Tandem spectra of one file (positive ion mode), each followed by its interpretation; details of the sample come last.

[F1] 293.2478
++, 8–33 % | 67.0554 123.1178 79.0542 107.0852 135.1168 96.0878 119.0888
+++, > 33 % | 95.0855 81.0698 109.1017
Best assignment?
Ion formula C19H33O2+; adduct and structure open. A better scan would help confirm this. RT 10.3 min.
Fragment ions: 135.1168 C10H15+ (loss of C9H18O2); 109.1017 C8H13+ (loss of C11H20O2); 107.0852 C8H11+ (loss of C11H22O2); 95.0855 C7H11+ (loss of C12H22O2); 81.0698 C6H9+; 79.0542 C6H7+

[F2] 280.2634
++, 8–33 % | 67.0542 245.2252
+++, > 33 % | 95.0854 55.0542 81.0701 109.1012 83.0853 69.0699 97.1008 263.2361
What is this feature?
Tentatively the lipid FA 18:2 amide (C18H33NO, [M+H]+). RT 10.3 min.
Fragment ions: 263.2361 C18H31O+ (loss of NH3); 245.2252 C18H29+ (loss of H2O + NH3); 109.1012 C8H13+ (loss of C10H21NO); 97.1008 C7H13+ (loss of C11H21NO); 95.0854 C7H11+ (loss of C11H23NO); 83.0853 C6H11+ (loss of C12H23NO); 81.0701 C6H9+ (loss of C12H25NO); 69.0699 C5H9+; 67.0542 C5H7+; 55.0542 C4H7+

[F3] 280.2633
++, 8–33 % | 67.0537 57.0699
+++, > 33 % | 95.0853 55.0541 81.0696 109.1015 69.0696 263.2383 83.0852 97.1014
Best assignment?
Tentatively the lipid FA 18:2 amide (C18H33NO, [M+H]+). RT 10.3 min.
Fragment ions: 263.2383 C18H31O+ (loss of NH3); 109.1015 C8H13+ (loss of C10H21NO); 97.1014 C7H13+ (loss of C11H21NO); 95.0853 C7H11+ (loss of C11H23NO); 83.0852 C6H11+ (loss of C12H23NO); 81.0696 C6H9+ (loss of C12H25NO); 69.0696 C5H9+; 67.0537 C5H7+; 57.0699 C4H9+; 55.0541 C4H7+

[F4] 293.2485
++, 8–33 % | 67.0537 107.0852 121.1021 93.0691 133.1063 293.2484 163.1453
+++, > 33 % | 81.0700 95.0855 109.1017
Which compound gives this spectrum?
Tentatively the lipid FA 18:3 methyl ester (C19H32O2, [M+H]+). RT 10.3 min.
Fragment ions: 293.2484 C19H33O2+ (precursor); 121.1021 C9H13+ (loss of C10H20O2); 109.1017 C8H13+ (loss of C11H20O2); 107.0852 C8H11+ (loss of C11H22O2); 95.0855 C7H11+ (loss of C12H22O2); 93.0691 C7H9+; 81.0700 C6H9+; 67.0537 C5H7+

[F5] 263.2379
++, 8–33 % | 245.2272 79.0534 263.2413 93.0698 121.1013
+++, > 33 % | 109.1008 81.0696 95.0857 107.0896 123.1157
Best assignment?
Ion formula C18H31O+; adduct and structure open. A better scan would help confirm this. RT 10.3 min.
Fragment ions: 245.2272 C18H29+ (loss of H2O); 121.1013 C9H13+ (loss of C9H18O); 109.1008 C8H13+ (loss of C10H18O); 95.0857 C7H11+ (loss of C11H20O); 93.0698 C7H9+ (loss of C11H22O); 81.0696 C6H9+ (loss of C12H22O); 79.0534 C6H7+ (loss of C12H24O)

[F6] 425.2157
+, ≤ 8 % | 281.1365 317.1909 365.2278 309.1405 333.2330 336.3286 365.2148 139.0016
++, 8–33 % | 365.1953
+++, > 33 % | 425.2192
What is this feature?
Ion formula probably C22H33O8+. A better scan would help confirm this. RT 10.3 min.

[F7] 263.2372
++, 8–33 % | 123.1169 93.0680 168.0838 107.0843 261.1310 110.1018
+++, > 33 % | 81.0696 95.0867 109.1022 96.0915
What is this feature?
Ion formula C18H31O+; adduct and structure open. RT 10.3 min.

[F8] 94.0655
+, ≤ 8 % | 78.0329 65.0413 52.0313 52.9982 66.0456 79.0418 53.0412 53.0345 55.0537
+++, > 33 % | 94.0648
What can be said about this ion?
Ion formula C6H8N+; adduct and structure open. Class: Pyridines and derivatives. A better scan would help confirm this. RT 10.4 min.
Fragment ions: 94.0648 C6H8N+ (precursor); 79.0418 C5H5N+•; 78.0329 C5H4N+ (loss of CH4); 55.0537 C4H7+ (loss of C2HN)

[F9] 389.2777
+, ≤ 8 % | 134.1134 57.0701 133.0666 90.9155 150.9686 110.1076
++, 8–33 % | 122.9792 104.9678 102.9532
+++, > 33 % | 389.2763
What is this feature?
Low-mass fragments fit 57.0701 C4H9+. RT 10.4 min.

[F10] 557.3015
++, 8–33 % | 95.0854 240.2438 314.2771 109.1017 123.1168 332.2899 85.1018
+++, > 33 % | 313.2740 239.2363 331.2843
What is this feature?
Tentatively the lipid SQMG 16:0 (C25H48O11S, [M+H]+). A better scan would help confirm this. RT 10.4 min.
Fragment ions: 331.2843 C19H39O4+; 313.2740 C19H37O3+; 239.2363 C16H31O+; 123.1168 C9H15+; 109.1017 C8H13+; 95.0854 C7H11+; 85.1018 C6H13+

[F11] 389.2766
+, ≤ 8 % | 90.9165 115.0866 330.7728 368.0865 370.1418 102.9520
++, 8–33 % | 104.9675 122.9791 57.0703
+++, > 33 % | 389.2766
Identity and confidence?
Low-mass fragments fit 115.0866 C5H11N2O+, 57.0703 C4H9+. RT 10.4 min.

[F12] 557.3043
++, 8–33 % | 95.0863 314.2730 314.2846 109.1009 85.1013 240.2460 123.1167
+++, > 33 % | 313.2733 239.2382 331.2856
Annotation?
Tentative formulas, best first: C27H45N2O10+, score 0.09. Low-mass fragments fit 123.1167 C9H15+, 109.1009 C8H13+, 95.0863 C7H11+, 85.1013 C6H13+. RT 10.4 min.

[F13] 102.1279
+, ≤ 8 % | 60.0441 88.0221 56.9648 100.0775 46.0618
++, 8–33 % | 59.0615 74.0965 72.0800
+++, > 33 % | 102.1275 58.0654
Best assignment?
[M+H]+ of C6H15N; best candidate, uncertain: Triethylamine, CCN(CC)CC. A better scan would help confirm this. RT 10.4 min.
Fragment ions: 102.1275 C6H16N+ (precursor); 74.0965 C4H12N+ (loss of C2H4); 72.0800 C4H10N+ (loss of C2H6); 58.0654 C3H8N+ (loss of C3H8)
Ranked candidates for C6H15N [M+H]+: Triethylamine, CCN(CC)CC (63%); other (37%)

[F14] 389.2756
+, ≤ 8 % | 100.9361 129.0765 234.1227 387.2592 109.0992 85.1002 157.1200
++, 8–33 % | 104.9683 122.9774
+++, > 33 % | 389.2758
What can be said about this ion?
No annotation. RT 10.4 min.

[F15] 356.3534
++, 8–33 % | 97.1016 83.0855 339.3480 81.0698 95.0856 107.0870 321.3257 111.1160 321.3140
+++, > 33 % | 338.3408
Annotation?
Ion formula probably C22H46NO2+. RT 10.4 min.
Fragment ions: 338.3408 C22H44NO+ (loss of H2O); 321.3140 C22H41O+ (loss of H2O + NH3); 111.1160 C8H15+; 97.1016 C7H13+; 95.0856 C7H11+; 83.0855 C6H11+; 81.0698 C6H9+

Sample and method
Source: Dictyotales
Mass spectrometer: UHPLC-ESI-MS qTof
Study design: Metabolomic profiles of a worldwide collection of brown algae of the order Dictyotales were acquired to link chemistry to phylogeny and environment. Runs are individual algal specimens plus methanol blanks.
Preparation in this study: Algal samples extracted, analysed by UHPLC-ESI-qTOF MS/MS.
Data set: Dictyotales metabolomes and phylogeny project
